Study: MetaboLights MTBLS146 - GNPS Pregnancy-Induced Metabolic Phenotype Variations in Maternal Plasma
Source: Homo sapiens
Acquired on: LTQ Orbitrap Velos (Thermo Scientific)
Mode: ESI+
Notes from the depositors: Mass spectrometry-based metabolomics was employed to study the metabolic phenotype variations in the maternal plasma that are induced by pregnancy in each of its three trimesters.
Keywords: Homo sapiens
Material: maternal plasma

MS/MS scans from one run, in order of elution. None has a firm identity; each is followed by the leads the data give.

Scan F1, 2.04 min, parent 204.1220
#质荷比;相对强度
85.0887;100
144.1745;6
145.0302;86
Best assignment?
Ion formula C9H18NO4+; adduct and structure open. This scan alone may not settle the call. Confidence 0.97.

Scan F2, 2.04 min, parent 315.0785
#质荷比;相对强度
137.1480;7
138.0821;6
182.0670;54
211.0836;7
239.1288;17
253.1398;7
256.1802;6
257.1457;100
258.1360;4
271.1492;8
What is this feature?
Ion formula probably C10H16N2NaO8+. This scan alone may not settle the call. Some main peaks are unassigned, so the spectrum may be mixed.

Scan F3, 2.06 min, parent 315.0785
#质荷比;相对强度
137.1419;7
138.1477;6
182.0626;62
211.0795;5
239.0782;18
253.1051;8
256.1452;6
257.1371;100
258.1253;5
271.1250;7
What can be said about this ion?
Ion formula probably C10H16N2NaO8+. This scan alone may not settle the call. Some main peaks are unassigned, so the spectrum may be mixed.

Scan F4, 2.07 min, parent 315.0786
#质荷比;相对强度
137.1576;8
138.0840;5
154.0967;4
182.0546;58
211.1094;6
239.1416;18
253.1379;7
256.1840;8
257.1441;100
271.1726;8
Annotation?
Ion formula probably C10H16N2NaO8+. This scan alone may not settle the call. Some main peaks are unassigned, so the spectrum may be mixed.

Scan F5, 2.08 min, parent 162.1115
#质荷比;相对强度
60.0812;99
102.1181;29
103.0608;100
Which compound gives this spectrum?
Ion formula probably C7H16NO3+. This scan alone may not settle the call. Some main peaks are unassigned, so the spectrum may be mixed.

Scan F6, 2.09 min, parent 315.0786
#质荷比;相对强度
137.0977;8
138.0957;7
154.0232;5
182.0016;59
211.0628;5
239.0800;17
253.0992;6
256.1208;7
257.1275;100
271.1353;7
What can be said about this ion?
Ion formula probably C10H16N2NaO8+. This scan alone may not settle the call. Some main peaks are unassigned, so the spectrum may be mixed.

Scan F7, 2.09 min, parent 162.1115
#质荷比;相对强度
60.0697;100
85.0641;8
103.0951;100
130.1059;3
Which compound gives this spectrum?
Ion formula probably C7H16NO3+. This scan alone may not settle the call. Some main peaks are unassigned, so the spectrum may be mixed.

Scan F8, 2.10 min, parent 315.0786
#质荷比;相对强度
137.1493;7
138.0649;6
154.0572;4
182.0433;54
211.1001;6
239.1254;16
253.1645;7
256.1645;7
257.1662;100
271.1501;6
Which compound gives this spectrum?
Ion formula probably C10H16N2NaO8+. This scan alone may not settle the call. Some main peaks are unassigned, so the spectrum may be mixed.

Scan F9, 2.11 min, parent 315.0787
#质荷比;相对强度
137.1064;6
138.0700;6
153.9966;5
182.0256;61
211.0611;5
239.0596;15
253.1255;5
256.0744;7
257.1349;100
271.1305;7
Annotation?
Ion formula probably C10H16N2NaO8+. This scan alone may not settle the call. Some main peaks are unassigned, so the spectrum may be mixed.

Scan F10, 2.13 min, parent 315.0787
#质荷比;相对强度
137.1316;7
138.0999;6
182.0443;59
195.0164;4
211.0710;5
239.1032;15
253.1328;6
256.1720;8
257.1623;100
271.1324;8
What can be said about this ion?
Ion formula probably C10H16N2NaO8+. This scan alone may not settle the call. Some main peaks are unassigned, so the spectrum may be mixed.

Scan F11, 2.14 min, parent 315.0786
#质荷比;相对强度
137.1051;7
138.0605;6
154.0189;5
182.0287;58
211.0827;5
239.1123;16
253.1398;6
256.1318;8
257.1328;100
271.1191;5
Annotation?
Ion formula probably C10H16N2NaO8+. This scan alone may not settle the call. Some main peaks are unassigned, so the spectrum may be mixed.

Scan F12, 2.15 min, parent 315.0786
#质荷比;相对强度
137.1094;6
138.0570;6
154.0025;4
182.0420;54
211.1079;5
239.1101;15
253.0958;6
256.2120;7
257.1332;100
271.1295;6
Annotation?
Ion formula probably C10H16N2NaO8+. Some main peaks are unassigned, so the spectrum may be mixed.

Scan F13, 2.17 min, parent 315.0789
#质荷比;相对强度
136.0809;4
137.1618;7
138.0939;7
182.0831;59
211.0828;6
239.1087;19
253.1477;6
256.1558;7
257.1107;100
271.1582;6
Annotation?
Ion formula probably C10H16N2NaO8+. This scan alone may not settle the call. Some main peaks are unassigned, so the spectrum may be mixed.

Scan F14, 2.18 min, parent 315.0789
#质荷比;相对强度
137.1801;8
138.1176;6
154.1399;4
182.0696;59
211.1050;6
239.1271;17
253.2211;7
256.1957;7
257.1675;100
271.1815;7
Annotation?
Ion formula probably C10H16N2NaO8+. This scan alone may not settle the call. Some main peaks are unassigned, so the spectrum may be mixed.

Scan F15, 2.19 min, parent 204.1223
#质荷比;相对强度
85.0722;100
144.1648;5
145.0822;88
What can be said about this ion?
Ion formula C9H18NO4+; adduct and structure open. This scan alone may not settle the call.

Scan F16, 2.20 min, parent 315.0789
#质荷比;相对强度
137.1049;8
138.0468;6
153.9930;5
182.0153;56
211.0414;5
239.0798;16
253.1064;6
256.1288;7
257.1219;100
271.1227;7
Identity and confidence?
Ion formula probably C10H16N2NaO8+. This scan alone may not settle the call. Some main peaks are unassigned, so the spectrum may be mixed.

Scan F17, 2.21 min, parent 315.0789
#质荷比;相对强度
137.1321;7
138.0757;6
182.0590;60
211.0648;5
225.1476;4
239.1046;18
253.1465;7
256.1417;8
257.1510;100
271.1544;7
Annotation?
Ion formula probably C10H16N2NaO8+. This scan alone may not settle the call. Some main peaks are unassigned, so the spectrum may be mixed.

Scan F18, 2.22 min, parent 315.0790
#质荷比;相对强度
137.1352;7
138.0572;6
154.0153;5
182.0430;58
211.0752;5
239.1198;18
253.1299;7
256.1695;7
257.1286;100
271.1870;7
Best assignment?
Ion formula probably C10H16N2NaO8+. This scan alone may not settle the call. Some main peaks are unassigned, so the spectrum may be mixed.

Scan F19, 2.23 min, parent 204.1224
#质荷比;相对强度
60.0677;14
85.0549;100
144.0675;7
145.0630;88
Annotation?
Ion formula C9H18NO4+; adduct and structure open. This scan alone may not settle the call. Some main peaks are unassigned, so the spectrum may be mixed.

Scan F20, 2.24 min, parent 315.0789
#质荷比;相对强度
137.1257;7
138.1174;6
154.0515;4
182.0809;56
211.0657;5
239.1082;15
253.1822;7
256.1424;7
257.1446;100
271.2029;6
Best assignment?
Ion formula probably C10H16N2NaO8+. This scan alone may not settle the call. Some main peaks are unassigned, so the spectrum may be mixed.

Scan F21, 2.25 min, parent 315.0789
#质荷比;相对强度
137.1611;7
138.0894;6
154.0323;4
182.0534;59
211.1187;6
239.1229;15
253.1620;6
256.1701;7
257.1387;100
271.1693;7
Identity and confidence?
Ion formula probably C10H16N2NaO8+. This scan alone may not settle the call. Some main peaks are unassigned, so the spectrum may be mixed.

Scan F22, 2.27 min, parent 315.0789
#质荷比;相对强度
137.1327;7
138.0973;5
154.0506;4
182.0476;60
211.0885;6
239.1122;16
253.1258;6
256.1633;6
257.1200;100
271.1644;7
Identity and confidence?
Ion formula probably C10H16N2NaO8+. This scan alone may not settle the call. Some main peaks are unassigned, so the spectrum may be mixed.

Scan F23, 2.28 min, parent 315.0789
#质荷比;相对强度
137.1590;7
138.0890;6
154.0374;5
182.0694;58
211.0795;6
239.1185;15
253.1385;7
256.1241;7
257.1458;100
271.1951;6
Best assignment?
Ion formula C10H16N2NaO8+; adduct and structure open. This scan alone may not settle the call. Some main peaks are unassigned, so the spectrum may be mixed.

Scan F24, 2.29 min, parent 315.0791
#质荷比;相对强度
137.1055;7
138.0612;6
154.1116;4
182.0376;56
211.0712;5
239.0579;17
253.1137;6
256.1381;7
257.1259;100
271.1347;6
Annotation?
Ion formula probably C10H16N2NaO8+. This scan alone may not settle the call. Some main peaks are unassigned, so the spectrum may be mixed.

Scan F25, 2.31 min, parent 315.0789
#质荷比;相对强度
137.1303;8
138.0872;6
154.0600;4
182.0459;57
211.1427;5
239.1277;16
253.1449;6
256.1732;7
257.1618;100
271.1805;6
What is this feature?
Ion formula probably C10H16N2NaO8+. This scan alone may not settle the call. Some main peaks are unassigned, so the spectrum may be mixed.

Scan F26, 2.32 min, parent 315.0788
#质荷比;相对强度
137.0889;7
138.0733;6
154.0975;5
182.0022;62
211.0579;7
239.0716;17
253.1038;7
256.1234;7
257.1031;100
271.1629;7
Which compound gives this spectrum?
Ion formula C10H16N2NaO8+; adduct and structure open. This scan alone may not settle the call. Some main peaks are unassigned, so the spectrum may be mixed.

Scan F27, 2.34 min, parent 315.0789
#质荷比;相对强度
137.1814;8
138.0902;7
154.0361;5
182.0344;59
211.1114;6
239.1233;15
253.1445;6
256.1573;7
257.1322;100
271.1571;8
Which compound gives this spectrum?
Ion formula probably C10H16N2NaO8+. This scan alone may not settle the call. Some main peaks are unassigned, so the spectrum may be mixed.

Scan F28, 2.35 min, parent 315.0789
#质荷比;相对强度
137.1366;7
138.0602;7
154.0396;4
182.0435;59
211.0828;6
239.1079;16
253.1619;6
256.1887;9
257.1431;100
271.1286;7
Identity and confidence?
Ion formula probably C10H16N2NaO8+. This scan alone may not settle the call. Some main peaks are unassigned, so the spectrum may be mixed.

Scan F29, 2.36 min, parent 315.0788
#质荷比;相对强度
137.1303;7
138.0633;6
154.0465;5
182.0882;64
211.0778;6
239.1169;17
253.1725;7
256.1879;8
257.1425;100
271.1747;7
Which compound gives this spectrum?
Ion formula probably C10H16N2NaO8+. This scan alone may not settle the call. Some main peaks are unassigned, so the spectrum may be mixed.

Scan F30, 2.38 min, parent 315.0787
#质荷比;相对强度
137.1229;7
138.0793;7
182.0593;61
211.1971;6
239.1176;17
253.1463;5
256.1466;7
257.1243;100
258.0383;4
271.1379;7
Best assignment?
Ion formula C10H16N2NaO8+; adduct and structure open. This scan alone may not settle the call. Some main peaks are unassigned, so the spectrum may be mixed.

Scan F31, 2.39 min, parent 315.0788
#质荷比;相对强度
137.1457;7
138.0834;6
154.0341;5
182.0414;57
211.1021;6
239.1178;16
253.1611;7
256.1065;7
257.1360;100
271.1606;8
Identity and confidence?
Ion formula probably C10H16N2NaO8+. This scan alone may not settle the call. Some main peaks are unassigned, so the spectrum may be mixed.

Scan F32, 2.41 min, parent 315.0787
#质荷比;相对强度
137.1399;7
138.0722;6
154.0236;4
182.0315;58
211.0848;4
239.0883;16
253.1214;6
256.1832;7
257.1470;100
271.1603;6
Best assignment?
Ion formula probably C10H16N2NaO8+. This scan alone may not settle the call. Some main peaks are unassigned, so the spectrum may be mixed.

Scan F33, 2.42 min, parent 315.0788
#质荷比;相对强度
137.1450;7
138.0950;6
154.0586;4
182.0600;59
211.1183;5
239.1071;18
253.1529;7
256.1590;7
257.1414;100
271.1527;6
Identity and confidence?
Ion formula probably C10H16N2NaO8+. This scan alone may not settle the call. Some main peaks are unassigned, so the spectrum may be mixed.

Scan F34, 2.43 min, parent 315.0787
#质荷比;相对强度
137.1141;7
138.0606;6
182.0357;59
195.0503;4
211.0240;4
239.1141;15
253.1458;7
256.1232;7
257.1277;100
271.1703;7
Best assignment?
Ion formula probably C10H16N2NaO8+. This scan alone may not settle the call. Some main peaks are unassigned, so the spectrum may be mixed.
